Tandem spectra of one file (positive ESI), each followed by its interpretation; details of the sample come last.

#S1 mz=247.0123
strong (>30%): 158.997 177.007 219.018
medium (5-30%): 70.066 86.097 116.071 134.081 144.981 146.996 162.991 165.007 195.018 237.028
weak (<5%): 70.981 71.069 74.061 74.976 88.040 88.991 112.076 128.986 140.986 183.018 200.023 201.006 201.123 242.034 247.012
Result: Reads as metal adduct ion. Retention time: 378 s.

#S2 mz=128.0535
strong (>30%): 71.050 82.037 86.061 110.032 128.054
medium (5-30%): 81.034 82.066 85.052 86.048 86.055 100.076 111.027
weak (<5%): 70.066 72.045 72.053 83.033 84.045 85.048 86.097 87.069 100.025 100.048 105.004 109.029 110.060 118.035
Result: Ion formula C5H7N2O2+; adduct and structure open. The selected precursor is its M+1 isotope peak. Retention time: 363 s.

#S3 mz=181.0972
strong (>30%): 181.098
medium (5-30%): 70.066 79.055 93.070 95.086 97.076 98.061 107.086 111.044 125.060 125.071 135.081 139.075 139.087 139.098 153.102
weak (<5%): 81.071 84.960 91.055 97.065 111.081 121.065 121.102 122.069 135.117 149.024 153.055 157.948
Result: Ion formula probably C9H13N2O2+. Retention time: 366 s.
Annotated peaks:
181.098 C9H13N2O2+ (precursor)
153.102 C8H13N2O+ (loss of CO)
139.087 C7H11N2O+ (loss of C2H2O)
139.075 C8H11O2+ (loss of CH2N2)
125.071 C6H9N2O+ (loss of C3H4O)
125.060 C7H9O2+ (loss of C2H4N2)
121.065 C8H9O+ (loss of CH4N2O)
111.081 C7H11O+ (loss of C2H2N2O)
111.044 C6H7O2+ (loss of C3H6N2)
107.086 C8H11+ (loss of CH2N2O2)
98.061 C5H8NO+ (loss of C4H5NO)
97.076 C5H9N2+ (loss of C4H4O2)
97.065 C6H9O+ (loss of C3H4N2O)
95.086 C7H11+ (loss of C2H2N2O2)
93.070 C7H9+ (loss of C2H4N2O2)
91.055 C7H7+ (loss of C2H6N2O2)
81.071 C6H9+
79.055 C6H7+
70.066 C4H8N+

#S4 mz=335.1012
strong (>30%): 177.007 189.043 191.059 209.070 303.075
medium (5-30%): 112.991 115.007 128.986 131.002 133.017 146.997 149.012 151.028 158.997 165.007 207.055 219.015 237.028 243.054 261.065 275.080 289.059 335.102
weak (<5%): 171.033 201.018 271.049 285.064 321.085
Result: Losses from the precursor: CH4O to 303.075, C2H6O to 289.059, C6H10O4 to 189.043. No confident formula. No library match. Retention time: 376 s.

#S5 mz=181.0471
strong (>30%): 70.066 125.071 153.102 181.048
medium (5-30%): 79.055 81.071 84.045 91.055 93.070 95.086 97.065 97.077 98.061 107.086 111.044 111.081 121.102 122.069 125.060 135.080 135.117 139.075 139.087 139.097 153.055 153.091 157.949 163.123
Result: Fragments with one fitting formula: 125.060 C7H9O2+, 111.044 C6H7O2+, 97.065 C6H9O+, 81.071 C6H9+, 79.055 C6H7+. No confident formula. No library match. Retention time: 358 s.

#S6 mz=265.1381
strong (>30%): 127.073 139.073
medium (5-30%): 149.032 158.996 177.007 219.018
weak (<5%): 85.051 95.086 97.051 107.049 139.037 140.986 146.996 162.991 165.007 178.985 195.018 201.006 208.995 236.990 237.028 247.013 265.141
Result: Tentatively Nc1nc(N)nc(NCNc2nc(N)nc(N)n2)n1 or a related isomer (C7H12N12, [M+H]+). Retention time: 382 s.
Structure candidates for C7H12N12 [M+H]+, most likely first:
Nc1nc(N)nc(NCNc2nc(N)nc(N)n2)n1 0.40
something else 0.60

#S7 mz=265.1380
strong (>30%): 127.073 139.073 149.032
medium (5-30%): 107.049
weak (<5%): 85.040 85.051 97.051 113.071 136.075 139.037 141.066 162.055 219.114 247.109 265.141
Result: Tentatively Nc1nc(N)nc(NCNc2nc(N)nc(N)n2)n1 or a related isomer (C7H12N12, [M+H]+). Retention time: 358 s.
Structure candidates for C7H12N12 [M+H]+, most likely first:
Nc1nc(N)nc(NCNc2nc(N)nc(N)n2)n1 0.40
something else 0.60

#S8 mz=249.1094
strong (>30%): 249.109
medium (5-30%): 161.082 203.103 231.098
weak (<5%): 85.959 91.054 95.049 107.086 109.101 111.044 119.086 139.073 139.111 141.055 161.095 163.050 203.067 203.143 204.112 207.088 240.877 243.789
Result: Ion formula probably C12H18NaO4+. This ion alone may not settle the call. Retention time: 374 s.

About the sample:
Source given for the study: Streptomyces
Mass spectrometer: Q Exactive
Study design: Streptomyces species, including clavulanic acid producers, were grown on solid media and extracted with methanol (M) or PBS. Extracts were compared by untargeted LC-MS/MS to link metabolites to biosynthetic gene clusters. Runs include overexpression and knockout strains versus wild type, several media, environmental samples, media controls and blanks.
Extract: methanol
Project: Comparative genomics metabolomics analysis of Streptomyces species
